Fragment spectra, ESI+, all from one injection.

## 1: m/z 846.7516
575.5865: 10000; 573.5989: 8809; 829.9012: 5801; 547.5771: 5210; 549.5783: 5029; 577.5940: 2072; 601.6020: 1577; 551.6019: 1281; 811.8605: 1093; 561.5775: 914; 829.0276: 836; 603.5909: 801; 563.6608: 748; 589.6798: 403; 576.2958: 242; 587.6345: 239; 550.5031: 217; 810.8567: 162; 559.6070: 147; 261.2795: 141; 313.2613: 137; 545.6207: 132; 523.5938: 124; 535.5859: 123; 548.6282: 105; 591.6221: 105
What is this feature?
Best ion formula, uncertain: C53H100NO6+. Retention 27.6 min.

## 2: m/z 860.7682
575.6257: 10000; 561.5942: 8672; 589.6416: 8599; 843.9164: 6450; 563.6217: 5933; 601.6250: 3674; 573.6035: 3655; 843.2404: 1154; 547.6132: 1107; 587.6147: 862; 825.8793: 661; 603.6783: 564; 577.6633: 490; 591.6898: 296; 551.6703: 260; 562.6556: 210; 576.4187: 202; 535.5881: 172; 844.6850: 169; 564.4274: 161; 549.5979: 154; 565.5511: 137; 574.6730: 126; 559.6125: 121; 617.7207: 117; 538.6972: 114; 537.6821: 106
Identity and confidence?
Best ion formula, uncertain: C54H102NO6+. Retention 27.6 min.

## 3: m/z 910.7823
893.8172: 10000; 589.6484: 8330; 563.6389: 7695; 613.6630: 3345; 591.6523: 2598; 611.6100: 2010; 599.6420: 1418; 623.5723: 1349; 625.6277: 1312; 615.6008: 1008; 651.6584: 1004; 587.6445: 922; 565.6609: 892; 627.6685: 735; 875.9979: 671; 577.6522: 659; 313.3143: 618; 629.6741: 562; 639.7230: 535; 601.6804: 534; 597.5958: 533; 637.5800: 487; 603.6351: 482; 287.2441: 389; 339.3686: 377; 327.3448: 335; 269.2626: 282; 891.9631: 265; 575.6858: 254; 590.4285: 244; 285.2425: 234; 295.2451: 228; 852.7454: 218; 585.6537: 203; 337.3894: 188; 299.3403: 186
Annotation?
Best ion formula, uncertain: C58H104NO6+. Retention 27.6 min.

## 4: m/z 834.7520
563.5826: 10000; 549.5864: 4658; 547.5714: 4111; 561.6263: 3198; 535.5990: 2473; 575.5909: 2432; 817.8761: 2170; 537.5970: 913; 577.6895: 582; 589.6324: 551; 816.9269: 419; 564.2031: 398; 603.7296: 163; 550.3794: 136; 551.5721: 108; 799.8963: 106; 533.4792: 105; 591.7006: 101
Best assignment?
Best ion formula, uncertain: C52H100NO6+. Retention 27.7 min.

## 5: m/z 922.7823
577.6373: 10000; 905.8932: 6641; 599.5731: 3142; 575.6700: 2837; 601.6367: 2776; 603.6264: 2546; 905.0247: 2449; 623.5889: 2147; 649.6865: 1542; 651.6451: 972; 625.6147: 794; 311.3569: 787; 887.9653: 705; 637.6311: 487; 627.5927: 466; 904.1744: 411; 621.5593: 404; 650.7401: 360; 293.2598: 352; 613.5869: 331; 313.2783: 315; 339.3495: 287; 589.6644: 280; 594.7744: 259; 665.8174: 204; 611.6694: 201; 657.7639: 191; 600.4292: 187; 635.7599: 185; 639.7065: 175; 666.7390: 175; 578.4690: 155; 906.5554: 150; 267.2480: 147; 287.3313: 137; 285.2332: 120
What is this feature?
Best ion formula, uncertain: C59H104NO6+. Retention 27.7 min.

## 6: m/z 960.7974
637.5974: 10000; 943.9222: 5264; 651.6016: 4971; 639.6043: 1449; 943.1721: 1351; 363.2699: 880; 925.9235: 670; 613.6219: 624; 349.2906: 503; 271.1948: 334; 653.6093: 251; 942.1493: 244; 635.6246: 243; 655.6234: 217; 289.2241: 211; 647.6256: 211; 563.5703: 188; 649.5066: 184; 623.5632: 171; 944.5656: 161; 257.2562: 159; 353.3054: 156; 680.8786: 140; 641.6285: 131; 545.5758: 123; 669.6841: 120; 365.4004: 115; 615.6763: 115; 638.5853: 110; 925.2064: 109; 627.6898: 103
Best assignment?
Best ion formula, uncertain: C62H106NO6+. Retention 27.7 min.

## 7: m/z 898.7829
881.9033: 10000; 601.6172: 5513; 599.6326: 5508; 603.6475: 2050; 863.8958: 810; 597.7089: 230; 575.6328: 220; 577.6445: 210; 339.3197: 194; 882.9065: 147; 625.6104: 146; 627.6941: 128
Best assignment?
Composition C57H104NO6+; not identified further. This scan alone may not settle the call. Retention 27.7 min.

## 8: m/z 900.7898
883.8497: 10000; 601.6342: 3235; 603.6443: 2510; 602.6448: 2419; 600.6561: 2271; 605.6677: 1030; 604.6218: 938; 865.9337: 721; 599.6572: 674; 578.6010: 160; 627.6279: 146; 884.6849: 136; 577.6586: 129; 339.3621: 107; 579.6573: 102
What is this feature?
Composition C57H104NO6+; not identified further. What was isolated is the M+2 isotope of that ion. Retention 27.7 min.

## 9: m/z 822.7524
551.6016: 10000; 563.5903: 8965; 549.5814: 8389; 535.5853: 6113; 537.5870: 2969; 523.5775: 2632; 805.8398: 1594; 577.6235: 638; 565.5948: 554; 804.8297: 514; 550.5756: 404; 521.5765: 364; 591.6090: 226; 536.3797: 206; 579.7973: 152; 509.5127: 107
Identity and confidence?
Best ion formula, uncertain: C51H100NO6+. Retention 27.7 min.

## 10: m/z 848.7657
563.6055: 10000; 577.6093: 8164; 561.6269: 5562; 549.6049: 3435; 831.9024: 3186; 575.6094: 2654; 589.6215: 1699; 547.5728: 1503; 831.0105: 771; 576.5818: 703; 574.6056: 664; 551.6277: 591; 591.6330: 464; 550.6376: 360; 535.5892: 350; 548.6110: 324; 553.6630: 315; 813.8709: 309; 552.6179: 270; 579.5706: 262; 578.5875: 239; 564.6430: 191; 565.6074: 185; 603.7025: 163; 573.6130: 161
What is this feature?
Composition C53H102NO6+; not identified further. This scan alone may not settle the call. Retention 27.7 min.

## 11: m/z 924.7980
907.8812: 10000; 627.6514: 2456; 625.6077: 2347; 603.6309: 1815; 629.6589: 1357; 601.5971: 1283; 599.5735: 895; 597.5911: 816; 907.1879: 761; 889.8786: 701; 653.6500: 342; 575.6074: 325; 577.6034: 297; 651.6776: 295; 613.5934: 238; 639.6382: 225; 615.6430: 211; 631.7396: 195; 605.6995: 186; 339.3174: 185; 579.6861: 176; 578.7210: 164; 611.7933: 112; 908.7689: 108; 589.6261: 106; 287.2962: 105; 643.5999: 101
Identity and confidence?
Best ion formula, uncertain: C59H106NO6+. Retention 27.7 min.

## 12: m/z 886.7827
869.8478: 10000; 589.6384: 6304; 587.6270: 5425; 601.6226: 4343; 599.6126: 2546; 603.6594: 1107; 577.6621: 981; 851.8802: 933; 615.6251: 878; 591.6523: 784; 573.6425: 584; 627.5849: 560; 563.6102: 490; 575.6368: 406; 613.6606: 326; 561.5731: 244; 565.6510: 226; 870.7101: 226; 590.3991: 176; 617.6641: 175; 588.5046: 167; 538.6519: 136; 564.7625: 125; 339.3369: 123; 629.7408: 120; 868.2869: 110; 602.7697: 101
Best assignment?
Best ion formula, uncertain: C56H104NO6+. Much of the strong signal is not assigned to this ion. Retention 27.7 min.

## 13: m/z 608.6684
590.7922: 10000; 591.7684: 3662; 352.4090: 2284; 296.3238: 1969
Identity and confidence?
Best ion formula, uncertain: C41H86NO+. Retention 27.8 min.

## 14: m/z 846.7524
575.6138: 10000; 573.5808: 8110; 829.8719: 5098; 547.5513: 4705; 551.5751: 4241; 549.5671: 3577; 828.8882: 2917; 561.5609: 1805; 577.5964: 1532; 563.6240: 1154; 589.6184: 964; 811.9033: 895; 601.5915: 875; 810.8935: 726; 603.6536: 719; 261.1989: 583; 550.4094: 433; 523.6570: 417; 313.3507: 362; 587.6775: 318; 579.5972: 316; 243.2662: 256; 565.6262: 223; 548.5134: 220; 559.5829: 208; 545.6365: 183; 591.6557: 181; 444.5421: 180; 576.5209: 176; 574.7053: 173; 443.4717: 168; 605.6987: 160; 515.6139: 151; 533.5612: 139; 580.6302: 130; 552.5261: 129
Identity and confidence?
Best ion formula, uncertain: C53H100NO6+. Retention 27.8 min.

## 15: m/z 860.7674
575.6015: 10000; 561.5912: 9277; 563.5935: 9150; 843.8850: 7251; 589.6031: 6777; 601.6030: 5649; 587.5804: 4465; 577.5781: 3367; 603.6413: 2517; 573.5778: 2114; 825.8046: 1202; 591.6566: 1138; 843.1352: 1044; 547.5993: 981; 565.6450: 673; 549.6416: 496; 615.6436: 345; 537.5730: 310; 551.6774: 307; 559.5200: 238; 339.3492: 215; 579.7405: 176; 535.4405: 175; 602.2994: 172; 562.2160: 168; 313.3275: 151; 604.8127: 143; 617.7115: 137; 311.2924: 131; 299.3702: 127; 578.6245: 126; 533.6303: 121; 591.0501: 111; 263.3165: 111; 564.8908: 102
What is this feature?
Best ion formula, uncertain: C54H102NO6+. Retention 27.8 min.

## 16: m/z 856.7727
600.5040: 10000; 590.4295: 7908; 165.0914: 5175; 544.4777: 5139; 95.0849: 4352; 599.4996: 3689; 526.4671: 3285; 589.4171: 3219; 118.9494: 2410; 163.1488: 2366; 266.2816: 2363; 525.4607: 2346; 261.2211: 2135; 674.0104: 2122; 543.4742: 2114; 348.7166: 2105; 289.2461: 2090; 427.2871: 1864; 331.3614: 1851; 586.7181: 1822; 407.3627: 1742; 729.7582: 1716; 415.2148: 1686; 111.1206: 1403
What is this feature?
Best ion formula, uncertain: C55H102NO5+. This scan alone may not settle the call. Retention 27.8 min.

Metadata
Source given for the study: soil microbial community
Instrument: LTQ Orbitrap Velos Pro
This injection: treatment: rewetting with water to 19% gravimetric water; material: arid grassland soil; method: LC-MS/MS positive mode, reversed-phase lipidomics; time: 10 min after wet-up
Dataset: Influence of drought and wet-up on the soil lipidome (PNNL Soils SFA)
Keywords: soil lipidomics, drought, wet-up
